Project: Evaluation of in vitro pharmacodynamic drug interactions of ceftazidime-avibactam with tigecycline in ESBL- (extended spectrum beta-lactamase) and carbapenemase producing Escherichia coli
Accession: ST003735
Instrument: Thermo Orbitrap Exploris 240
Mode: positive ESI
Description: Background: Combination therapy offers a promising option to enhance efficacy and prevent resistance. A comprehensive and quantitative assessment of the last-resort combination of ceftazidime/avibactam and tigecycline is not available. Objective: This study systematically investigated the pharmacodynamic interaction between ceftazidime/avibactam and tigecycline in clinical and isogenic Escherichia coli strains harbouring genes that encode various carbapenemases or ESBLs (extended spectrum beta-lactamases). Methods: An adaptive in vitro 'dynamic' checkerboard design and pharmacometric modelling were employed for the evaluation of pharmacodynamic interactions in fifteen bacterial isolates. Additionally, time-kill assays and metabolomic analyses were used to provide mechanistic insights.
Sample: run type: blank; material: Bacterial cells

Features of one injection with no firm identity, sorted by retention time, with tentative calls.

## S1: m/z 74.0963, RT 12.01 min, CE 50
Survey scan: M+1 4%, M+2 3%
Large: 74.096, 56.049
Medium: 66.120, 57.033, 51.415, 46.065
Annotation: Ion formula C4H12N+; adduct and structure open. This scan alone may not settle the call.

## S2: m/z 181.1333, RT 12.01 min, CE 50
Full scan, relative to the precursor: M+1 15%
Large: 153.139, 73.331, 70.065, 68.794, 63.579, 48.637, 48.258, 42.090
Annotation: Ion formula C10H17N2O+; adduct and structure open. This scan alone may not settle the call. Some main peaks are unassigned, so the spectrum may be mixed.

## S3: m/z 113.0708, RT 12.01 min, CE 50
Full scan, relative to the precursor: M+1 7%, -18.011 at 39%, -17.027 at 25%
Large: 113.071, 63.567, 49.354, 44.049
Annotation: Ion formula C5H9N2O+; adduct and structure open. This scan alone may not settle the call.
Peak assignments: 44.049 C2H6N+; 113.071 C5H9N2O+ precursor

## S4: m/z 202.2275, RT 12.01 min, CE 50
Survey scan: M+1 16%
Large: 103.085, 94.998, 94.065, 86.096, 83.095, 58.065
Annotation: Ion formula probably C11H28N3+.
Peak assignments: 58.065 C3H8N+; 86.096 C5H12N+
Chance of each structure for C11H27N3 [M+H]+: 2,6,10-Trimethyl-2,6,10-triazaundecane, CN(C)CCCN(C)CCCN(C)C: 30%; N-ethyl-n-[3-(propylamino)propyl]propane-1,3-diamine, CCCNCCCNCCCNCC: 6%; not listed: 64%

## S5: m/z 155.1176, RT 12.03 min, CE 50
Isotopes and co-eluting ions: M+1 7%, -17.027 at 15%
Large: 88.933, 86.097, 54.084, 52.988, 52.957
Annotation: Ion formula probably C8H15N2O+. Some main peaks are unassigned, so the spectrum may be mixed.

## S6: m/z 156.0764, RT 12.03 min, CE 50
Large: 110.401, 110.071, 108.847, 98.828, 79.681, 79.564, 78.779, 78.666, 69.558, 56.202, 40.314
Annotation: Ion formula C6H10N3O2+; adduct and structure open. This scan alone may not settle the call. Some main peaks are unassigned, so the spectrum may be mixed. The spectrum may be mixed.

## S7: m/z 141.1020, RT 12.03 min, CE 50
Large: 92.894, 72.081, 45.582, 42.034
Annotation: C7H13N2O+; most likely C7H12N2O as [M+H]+. No structure assigned. The spectrum may be mixed.
Peak assignments: 42.034 C2H4N+; 72.081 C4H10N+

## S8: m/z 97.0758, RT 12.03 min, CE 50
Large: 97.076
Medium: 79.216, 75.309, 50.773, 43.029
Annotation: Ion formula C5H9N2+; adduct and structure open. This scan alone may not settle the call. The spectrum may be mixed.

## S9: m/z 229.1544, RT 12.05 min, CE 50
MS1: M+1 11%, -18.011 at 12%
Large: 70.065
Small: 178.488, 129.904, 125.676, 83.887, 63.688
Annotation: Ion formula C11H21N2O3+; adduct and structure open.
Peak assignments: 70.065 C4H8N+

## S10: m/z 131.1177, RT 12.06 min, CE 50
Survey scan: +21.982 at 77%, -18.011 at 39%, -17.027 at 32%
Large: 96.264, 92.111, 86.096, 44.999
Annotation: C6H15N2O+; most likely C6H14N2O as [M+H]+. No structure assigned. Some main peaks are unassigned, so the spectrum may be mixed.

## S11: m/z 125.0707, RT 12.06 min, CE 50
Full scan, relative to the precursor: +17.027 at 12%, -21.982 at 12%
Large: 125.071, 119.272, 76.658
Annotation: Ion formula probably C6H9N2O+. May be an in-source fragment.

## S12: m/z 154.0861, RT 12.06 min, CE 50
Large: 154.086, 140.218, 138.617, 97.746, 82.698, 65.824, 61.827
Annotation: Ion formula C8H12NO2+; adduct and structure open. This scan alone may not settle the call. Some main peaks are unassigned, so the spectrum may be mixed. The spectrum may be mixed.

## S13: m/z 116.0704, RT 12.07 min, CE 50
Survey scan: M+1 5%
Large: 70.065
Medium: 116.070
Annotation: Likely Proline, O=C(O)C1CCCN1 (C5H9NO2, [M+H]+). This scan alone may not settle the call.
Peak assignments: 70.065 C4H8N+ pyrrolinium (proline/pyrrolidine immonium); 116.070 C5H10NO2+ precursor
Chance of each structure for C5H9NO2 [M+H]+: Proline, O=C(O)C1CCCN1: 73%; not listed: 27%

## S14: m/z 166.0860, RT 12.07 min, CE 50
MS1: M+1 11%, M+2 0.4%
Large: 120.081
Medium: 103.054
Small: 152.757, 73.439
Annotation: Likely Phenylalanine, NC(Cc1ccccc1)C(=O)O (C9H11NO2, [M+H]+). Likely class: Carboxylic acids and derivatives. This scan alone may not settle the call.
Peak assignments: 103.054 C8H7+; 120.081 C8H10N+ phenylalanine immonium
Chance of each structure for C9H11NO2 [M+H]+: Phenylalanine, NC(Cc1ccccc1)C(=O)O: 89%; not listed: 11%

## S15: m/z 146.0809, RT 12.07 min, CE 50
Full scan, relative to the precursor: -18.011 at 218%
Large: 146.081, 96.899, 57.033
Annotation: Ion formula C6H12NO3+; adduct and structure open. This scan alone may not settle the call.
Peak assignments: 57.033 C3H5O+; 146.081 C6H12NO3+ precursor

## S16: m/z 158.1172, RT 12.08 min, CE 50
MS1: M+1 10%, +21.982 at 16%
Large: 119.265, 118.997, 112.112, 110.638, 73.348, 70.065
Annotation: C8H16NO2+; most likely C8H15NO2 as [M+H]+. No structure assigned. Some main peaks are unassigned, so the spectrum may be mixed.

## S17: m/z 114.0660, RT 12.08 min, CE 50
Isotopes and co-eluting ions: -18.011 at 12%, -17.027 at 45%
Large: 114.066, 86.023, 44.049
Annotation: C4H8N3O+; most likely C4H7N3O as [M+H]+. No structure assigned. This scan alone may not settle the call.
Peak assignments: 44.049 C2H6N+; 114.066 C4H8N3O+ precursor

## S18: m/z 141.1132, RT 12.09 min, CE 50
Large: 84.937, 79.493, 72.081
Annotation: C6H13N4+; most likely C6H12N4 as [M+H]+. No structure assigned. This scan alone may not settle the call. The spectrum may be mixed.
Peak assignments: 72.081 C4H10N+

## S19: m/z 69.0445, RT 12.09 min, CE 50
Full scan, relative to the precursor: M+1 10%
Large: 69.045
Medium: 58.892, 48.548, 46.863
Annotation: Ion formula C3H5N2+; adduct and structure open. May be an in-source fragment.

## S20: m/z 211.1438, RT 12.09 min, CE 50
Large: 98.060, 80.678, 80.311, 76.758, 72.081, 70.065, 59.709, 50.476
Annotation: Ion formula C11H19N2O2+; adduct and structure open. Some main peaks are unassigned, so the spectrum may be mixed. The spectrum may be mixed.

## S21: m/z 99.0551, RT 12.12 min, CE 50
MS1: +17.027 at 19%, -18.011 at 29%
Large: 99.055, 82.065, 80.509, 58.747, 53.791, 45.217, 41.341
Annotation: Ion formula probably C4H7N2O+. May be an in-source fragment. Some main peaks are unassigned, so the spectrum may be mixed.

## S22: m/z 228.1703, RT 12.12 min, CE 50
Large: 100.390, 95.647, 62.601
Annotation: Ion formula C11H22N3O2+; adduct and structure open. This scan alone may not settle the call. The spectrum may be mixed.

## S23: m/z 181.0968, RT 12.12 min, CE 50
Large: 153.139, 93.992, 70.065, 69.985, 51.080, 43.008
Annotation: Ion formula C9H13N2O2+; adduct and structure open. May be an in-source fragment. Some main peaks are unassigned, so the spectrum may be mixed. The spectrum may be mixed.

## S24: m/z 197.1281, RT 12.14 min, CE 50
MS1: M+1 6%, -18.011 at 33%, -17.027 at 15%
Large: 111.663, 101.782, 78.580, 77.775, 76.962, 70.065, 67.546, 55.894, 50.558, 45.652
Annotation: Ion formula C10H17N2O2+; adduct and structure open. This scan alone may not settle the call. Some main peaks are unassigned, so the spectrum may be mixed.

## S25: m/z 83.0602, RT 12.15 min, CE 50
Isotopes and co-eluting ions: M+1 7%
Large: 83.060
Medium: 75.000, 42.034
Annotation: Ion formula C4H7N2+; adduct and structure open. This scan alone may not settle the call.
Peak assignments: 42.034 C2H4N+; 83.060 C4H7N2+ precursor

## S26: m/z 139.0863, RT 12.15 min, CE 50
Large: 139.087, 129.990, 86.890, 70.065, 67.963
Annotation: C7H11N2O+; most likely C7H10N2O as [M+H]+. No structure assigned. The spectrum may be mixed.

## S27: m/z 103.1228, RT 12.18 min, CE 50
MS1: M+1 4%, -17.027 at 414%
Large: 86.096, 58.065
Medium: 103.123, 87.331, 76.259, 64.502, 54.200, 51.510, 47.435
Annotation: C5H15N2+; most likely C5H14N2 as [M+H]+. No structure assigned. Likely class: Organonitrogen compounds.
Peak assignments: 58.065 C3H8N+; 86.096 C5H12N+; 103.123 C5H15N2+ precursor
Chance of each structure for C5H14N2 [M+H]+: Dimethylaminopropylamine, CN(C)CCCN: 18%; N'-ethylpropane-1,3-diamine, CCNCCCN: 4%; not listed: 78%

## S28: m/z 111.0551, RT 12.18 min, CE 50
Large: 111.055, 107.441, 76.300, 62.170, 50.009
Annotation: Ion formula probably C5H7N2O+. This scan alone may not settle the call. The spectrum may be mixed.

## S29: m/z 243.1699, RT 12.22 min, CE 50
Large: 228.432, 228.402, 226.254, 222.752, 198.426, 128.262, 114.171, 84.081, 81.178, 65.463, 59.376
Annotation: Ion formula C12H23N2O3+; adduct and structure open. This scan alone may not settle the call. Some main peaks are unassigned, so the spectrum may be mixed. The spectrum may be mixed.
